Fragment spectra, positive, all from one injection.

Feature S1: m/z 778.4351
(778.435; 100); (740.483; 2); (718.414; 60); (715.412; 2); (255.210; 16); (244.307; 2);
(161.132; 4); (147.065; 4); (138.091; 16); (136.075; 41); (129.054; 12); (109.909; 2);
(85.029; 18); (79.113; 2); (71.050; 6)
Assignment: Losses from the precursor: C2H4O2 to 718.414. Low-mass fragments fit 161.132 C12H17+, 138.091 C8H12NO+, 136.075 C8H10NO+, 129.054 C6H9O3+, 85.029 C4H5O2+, 71.050 C4H7O+. Possible markers: 136.075 (tyrosine immonium). Eluted at 8.0 min.

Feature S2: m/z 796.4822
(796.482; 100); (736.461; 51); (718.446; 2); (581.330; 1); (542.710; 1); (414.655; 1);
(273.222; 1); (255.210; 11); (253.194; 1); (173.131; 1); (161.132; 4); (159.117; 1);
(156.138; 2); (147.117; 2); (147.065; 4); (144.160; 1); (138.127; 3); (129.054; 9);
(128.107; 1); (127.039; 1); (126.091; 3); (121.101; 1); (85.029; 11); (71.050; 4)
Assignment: Losses from the precursor: C2H4O2 to 736.461. Low-mass fragments fit 161.132 C12H17+, 147.065 C6H11O4+, 138.127 C9H16N+, 129.054 C6H9O3+, 126.091 C7H12NO+, 85.029 C4H5O2+. Eluted at 8.0 min.

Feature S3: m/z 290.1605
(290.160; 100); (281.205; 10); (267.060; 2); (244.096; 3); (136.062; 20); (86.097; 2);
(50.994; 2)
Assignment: Low-mass fragments fit 136.062 C5H6N5+, 86.097 C5H12N+. Possible markers: 136.062 (protonated adenine). Eluted at 8.0 min.

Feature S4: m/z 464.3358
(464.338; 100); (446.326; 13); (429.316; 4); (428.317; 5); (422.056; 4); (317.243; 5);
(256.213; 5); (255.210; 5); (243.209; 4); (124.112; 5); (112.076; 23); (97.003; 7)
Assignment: Ion formula probably C27H46NO5+. Eluted at 8.0 min.
Possible structures for C27H45NO5 [M+H]+ (probability): CC1CCC2N(C1)CC1C(C(O)CC3(O)C1CC1C3CC(O)C3CC(O)CCC31C)C2(C)O (0.14); something else (0.86)
Peaks: 112.076 = C6H10NO+; 124.112 = C8H14N+; 255.210 = C19H27+; 446.326 = C27H44NO4+ (H2O lost); 464.338 = C27H46NO5+ (precursor)

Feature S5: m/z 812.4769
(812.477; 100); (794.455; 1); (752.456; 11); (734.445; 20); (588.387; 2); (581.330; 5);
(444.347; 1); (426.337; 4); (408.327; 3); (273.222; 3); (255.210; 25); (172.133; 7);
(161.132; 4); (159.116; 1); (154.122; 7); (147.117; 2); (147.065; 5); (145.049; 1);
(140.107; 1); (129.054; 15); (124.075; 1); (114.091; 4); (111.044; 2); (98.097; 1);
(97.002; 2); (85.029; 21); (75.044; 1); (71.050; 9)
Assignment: Ion formula probably C42H70NO14+. Eluted at 8.0 min.
Peaks: 71.050 = C4H7O+; 75.044 = C3H7O2+; 85.029 = C4H5O2+; 111.044 = C6H7O2+; 114.091 = C6H12NO+; 124.075 = C7H10NO+; 129.054 = C6H9O3+; 140.107 = C8H14NO+; 145.049 = C6H9O4+; 147.065 = C6H11O4+; 147.117 = C11H15+; 154.122 = C9H16NO+; 159.116 = C12H15+; 161.132 = C12H17+; 172.133 = C9H18NO2+; 255.210 = C19H27+; 273.222 = C19H29O+; 408.327 = C28H42NO+; 426.337 = C28H44NO2+; 444.347 = C28H46NO3+; 581.330 = C31H49O10+; 734.445 = C40H64NO11+ (C2H6O3 lost); 752.456 = C40H66NO12+ (C2H4O2 lost); 812.477 = C42H70NO14+ (precursor)

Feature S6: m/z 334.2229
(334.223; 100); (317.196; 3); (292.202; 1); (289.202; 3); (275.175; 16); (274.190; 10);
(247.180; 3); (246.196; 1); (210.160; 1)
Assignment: Ion formula probably C17H28N5O2+. Eluted at 8.1 min.
Peaks: 210.160 = C11H20N3O+ (C6H8N2O lost); 247.180 = C15H23N2O+ (C2H5N3O lost); 274.190 = C16H24N3O+ (CH4N2O lost); 275.175 = C16H23N2O2+ (CH5N3 lost); 289.202 = C16H25N4O+ (CH3NO lost); 292.202 = C16H26N3O2+ (CH2N2 lost); 317.196 = C17H25N4O2+ (NH3 lost); 334.223 = C17H28N5O2+ (precursor)

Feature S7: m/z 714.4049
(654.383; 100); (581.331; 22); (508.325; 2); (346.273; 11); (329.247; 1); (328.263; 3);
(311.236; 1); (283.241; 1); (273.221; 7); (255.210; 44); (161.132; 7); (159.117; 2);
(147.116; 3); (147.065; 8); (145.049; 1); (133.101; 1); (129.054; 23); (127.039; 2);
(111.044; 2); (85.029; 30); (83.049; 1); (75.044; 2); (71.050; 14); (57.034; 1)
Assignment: Ion formula probably C36H60NO13+. Eluted at 8.2 min.
Peaks: 71.050 = C4H7O+; 85.029 = C4H5O2+; 129.054 = C6H9O3+; 147.065 = C6H11O4+; 161.132 = C12H17+; 255.210 = C19H27+; 273.221 = C19H29O+; 346.273 = C22H36NO2+; 581.331 = C31H49O10+ (C5H11NO3 lost); 654.383 = C34H56NO11+ (C2H4O2 lost)

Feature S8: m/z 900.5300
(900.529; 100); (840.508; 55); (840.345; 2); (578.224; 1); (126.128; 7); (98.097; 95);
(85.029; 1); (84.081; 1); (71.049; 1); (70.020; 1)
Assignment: Losses from the precursor: C2H4O2 to 840.508. Low-mass fragments fit 126.128 C8H16N+, 98.097 C6H12N+. Eluted at 8.2 min.

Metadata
Species: Solanum pseudoquina
MS platform: Q Exactive Plus
Preparation in this study: Herbarium plant material extracted; LC-MS/MS on Q Exactive Plus in positive mode.
Method: positive mode, Q Exactive Plus
Material: herbarium plant specimen
Title: RFA Herbarium Solanum samples 2018
Tags: Solanum, Herbarium
MassIVE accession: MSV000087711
